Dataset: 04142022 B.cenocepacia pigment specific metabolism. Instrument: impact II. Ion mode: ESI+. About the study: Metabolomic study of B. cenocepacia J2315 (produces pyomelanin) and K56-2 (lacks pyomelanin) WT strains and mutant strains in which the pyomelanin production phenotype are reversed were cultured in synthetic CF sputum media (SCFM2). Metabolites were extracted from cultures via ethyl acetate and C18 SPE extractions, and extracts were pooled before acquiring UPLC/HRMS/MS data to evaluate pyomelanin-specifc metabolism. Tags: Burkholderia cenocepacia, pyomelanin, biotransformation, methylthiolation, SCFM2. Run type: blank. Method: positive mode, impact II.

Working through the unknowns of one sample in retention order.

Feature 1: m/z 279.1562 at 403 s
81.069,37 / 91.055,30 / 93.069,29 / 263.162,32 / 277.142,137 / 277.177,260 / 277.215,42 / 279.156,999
Composition C14H24NaO4+; not identified further. This scan alone may not settle the call.

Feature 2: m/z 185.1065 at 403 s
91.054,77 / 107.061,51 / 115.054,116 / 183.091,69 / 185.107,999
C12H13N2+; most likely C12H12N2 as [M+H]+. No structure assigned.
Fragment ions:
  91.054 C7H7+ loss of C5H6N2
  107.061 C6H7N2+ loss of C6H6
  115.054 C9H7+ loss of C3H6N2
  185.107 precursor

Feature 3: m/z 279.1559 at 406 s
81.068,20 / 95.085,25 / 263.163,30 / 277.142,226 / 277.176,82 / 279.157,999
Composition C14H24NaO4+; not identified further. This scan alone may not settle the call.

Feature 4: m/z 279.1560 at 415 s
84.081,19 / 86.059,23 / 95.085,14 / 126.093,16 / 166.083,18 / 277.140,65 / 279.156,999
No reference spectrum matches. No confident formula. Low-mass fragments fit 95.085 C7H11+, 86.059 C4H8NO+, 84.081 C5H10N+. Commonly read as 84.081 (lysine or pipecolate immonium), though other structures fit.

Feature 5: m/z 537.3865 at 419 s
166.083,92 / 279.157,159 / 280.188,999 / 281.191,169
Likely the lipid Cer 14:1;O2 (C14H27NO3, [2M+Na]+). Another ion of the same compound would help confirm this.
Fragment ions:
  166.083 C7H13NNaO2+
  279.157 C14H24NaO4+
  280.188 C14H27NNaO3+

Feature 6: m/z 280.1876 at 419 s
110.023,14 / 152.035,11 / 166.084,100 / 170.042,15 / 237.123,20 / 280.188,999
Composition C14H27NNaO3+; not identified further. This scan alone may not settle the call.
Fragment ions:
  166.084 C7H13NNaO2+
  280.188 precursor
Candidates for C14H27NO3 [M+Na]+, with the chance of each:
  N-Lauroylglycine, CCCCCCCCCCCC(=O)NCC(=O)O, p=0.15
  other, p=0.85

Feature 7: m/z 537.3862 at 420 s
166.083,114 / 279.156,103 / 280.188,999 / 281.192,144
Likely the lipid Cer 14:1;O2 (C14H27NO3, [2M+Na]+). Another ion of the same compound would help confirm this.
Fragment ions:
  166.083 C7H13NNaO2+
  279.156 C14H24NaO4+
  280.188 C14H27NNaO3+

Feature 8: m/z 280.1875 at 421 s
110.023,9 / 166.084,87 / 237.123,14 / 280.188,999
Best ion formula, uncertain: C14H27NNaO3+.
Fragment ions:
  166.084 C7H13NNaO2+
  280.188 precursor

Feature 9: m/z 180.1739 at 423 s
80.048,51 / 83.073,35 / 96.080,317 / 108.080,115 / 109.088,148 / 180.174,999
C12H22N+; most likely C12H21N as [M+H]+. No structure assigned.
Fragment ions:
  80.048 C5H6N+
  96.080 C6H10N+ loss of C6H12
  108.080 C7H10N+ loss of C5H12
  180.174 precursor

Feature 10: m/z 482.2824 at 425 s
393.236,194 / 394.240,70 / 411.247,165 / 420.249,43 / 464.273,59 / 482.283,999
C22H41N3NaO7+; most likely C22H41N3O7 as [M+Na]+. No structure assigned. This scan alone may not settle the call.
Fragment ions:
  393.236 C21H33N2O5+ loss of CH8NNaO2
  411.247 C21H35N2O6+ loss of CH6NNaO
  464.273 C22H39N3NaO6+ loss of H2O
  482.283 precursor

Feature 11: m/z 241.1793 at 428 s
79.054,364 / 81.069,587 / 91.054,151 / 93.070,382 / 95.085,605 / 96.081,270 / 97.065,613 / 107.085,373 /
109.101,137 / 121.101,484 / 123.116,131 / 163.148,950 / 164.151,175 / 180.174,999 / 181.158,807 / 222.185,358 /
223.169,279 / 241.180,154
Composition C14H25O3+; not identified further.
Fragment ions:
  79.054 C6H7+
  81.069 C6H9+
  91.054 C7H7+
  93.070 C7H9+
  95.085 C7H11+
  97.065 C6H9O+
  107.085 C8H11+
  109.101 C8H13+
  121.101 C9H13+
  123.116 C9H15+
  163.148 C12H19+ loss of C2H6O3
  181.158 C12H21O+ loss of C2H4O2
  223.169 C14H23O2+ loss of H2O
  241.180 precursor

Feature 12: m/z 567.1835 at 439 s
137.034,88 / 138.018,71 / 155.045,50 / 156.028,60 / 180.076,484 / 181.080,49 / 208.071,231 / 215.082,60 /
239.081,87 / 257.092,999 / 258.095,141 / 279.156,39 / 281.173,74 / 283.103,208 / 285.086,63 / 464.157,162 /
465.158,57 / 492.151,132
Best ion formula, uncertain: C26H27N6O9+.
Fragment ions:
  137.034 C6H5N2O2+
  138.018 C6H4NO3+
  155.045 C6H7N2O3+
  156.028 C6H6NO4+
  180.076 C8H10N3O2+
  208.071 C9H10N3O3+
  239.081 C14H11N2O2+
  257.092 C14H13N2O3+
  283.103 C11H15N4O5+
  285.086 C15H13N2O4+

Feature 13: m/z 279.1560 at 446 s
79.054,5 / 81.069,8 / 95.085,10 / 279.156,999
Best ion formula, uncertain: C14H24NaO4+. This scan alone may not settle the call.
Fragment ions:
  79.054 C6H7+
  81.069 C6H9+
  95.085 C7H11+
  279.156 precursor

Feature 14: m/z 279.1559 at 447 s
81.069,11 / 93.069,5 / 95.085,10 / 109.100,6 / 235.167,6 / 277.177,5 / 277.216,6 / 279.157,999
C14H24NaO4+; most likely C14H24O4 as [M+Na]+. No structure assigned.
Fragment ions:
  81.069 C6H9+
  93.069 C7H9+
  95.085 C7H11+
  109.100 C8H13+
  279.157 precursor

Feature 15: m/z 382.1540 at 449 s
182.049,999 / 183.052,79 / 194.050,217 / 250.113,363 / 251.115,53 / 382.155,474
C16H24N5O4S+; most likely C16H23N5O4S as [M+H]+. No structure assigned. Class: Purine nucleosides.
Fragment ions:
  182.049 C6H8N5S+
  194.050 C9H10N2OS+•
  250.113 C13H18N2OS+•
  382.155 precursor
Candidates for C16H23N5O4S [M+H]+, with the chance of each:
  CSc1nc(NCC=C(C)C)c2ncn(C3OC(CO)C(O)C3O)c2n1, p=0.47
  C=C(C)CCNc1nc(SC)nc2c1ncn2C1OC(CO)C(O)C1O, p=0.10
  CSc1nc(NC=CC(C)C)c2ncn(C3OC(CO)C(O)C3O)c2n1, p=0.06
  CSc1nc2c(NCC=C(C)C)ncnc2n1C1OC(CO)C(O)C1O, p=0.03
  other, p=0.34

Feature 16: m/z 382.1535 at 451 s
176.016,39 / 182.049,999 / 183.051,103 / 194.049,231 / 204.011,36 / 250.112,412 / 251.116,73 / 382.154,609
Likely CSc1nc(NCC=C(C)C)c2ncn(C3OC(CO)C(O)C3O)c2n1 (C16H23N5O4S, [M+H]+). Class: Purine nucleosides.
Fragment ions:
  182.049 C6H8N5S+
  194.049 C7H8N5S+
  250.112 C11H16N5S+
  382.154 precursor
Candidates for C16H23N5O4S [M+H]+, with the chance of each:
  CSc1nc(NCC=C(C)C)c2ncn(C3OC(CO)C(O)C3O)c2n1, p=0.76
  other, p=0.24

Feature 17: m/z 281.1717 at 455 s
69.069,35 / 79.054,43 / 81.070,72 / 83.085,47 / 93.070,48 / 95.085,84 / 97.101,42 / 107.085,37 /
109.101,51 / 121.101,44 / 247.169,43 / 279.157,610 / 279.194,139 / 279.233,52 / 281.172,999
C14H26NaO4+; most likely C14H26O4 as [M+Na]+. No structure assigned.

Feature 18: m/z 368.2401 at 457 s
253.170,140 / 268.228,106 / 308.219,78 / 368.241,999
Composition C18H35NNaO5+; not identified further. Another ion of the same compound would help confirm this.

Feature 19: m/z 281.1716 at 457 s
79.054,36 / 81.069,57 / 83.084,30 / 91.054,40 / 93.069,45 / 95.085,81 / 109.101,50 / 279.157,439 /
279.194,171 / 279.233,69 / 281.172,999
C14H26NaO4+; most likely C14H26O4 as [M+Na]+. No structure assigned.

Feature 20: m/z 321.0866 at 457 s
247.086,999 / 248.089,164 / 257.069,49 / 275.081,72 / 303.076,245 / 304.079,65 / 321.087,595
C18H13N2O4+; most likely C18H12N2O4 as [M+H]+. No structure assigned.
Fragment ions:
  247.086 C16H11N2O+ loss of C2H2O3
  275.081 C17H11N2O2+ loss of CH2O2
  303.076 C18H11N2O3+ loss of H2O
  321.087 precursor

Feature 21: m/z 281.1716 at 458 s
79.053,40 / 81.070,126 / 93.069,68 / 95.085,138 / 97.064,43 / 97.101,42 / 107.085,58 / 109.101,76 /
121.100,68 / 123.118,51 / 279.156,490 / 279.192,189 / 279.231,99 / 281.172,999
Composition C14H26NaO4+; not identified further. This scan alone may not settle the call.

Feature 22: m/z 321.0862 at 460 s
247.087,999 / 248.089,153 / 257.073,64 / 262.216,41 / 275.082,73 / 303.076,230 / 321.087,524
C18H13N2O4+; most likely C18H12N2O4 as [M+H]+. No structure assigned.
Fragment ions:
  247.087 C16H11N2O+ loss of C2H2O3
  275.082 C17H11N2O2+ loss of CH2O2
  303.076 C18H11N2O3+ loss of H2O
  321.087 precursor

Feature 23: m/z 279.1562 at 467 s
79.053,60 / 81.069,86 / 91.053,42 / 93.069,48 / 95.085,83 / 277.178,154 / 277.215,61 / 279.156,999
Best ion formula, uncertain: C14H24NaO4+.
Fragment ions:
  79.053 C6H7+
  81.069 C6H9+
  91.053 C7H7+
  93.069 C7H9+
  95.085 C7H11+
  279.156 precursor

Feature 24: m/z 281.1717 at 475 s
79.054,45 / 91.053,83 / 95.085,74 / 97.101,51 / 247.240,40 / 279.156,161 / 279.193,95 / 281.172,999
C14H26NaO4+; most likely C14H26O4 as [M+Na]+. No structure assigned.

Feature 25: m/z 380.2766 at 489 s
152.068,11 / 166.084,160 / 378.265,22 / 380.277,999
Best ion formula, uncertain: C20H39NNaO4+.
Fragment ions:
  152.068 C6H11NNaO2+
  166.084 C7H13NNaO2+
  380.277 precursor
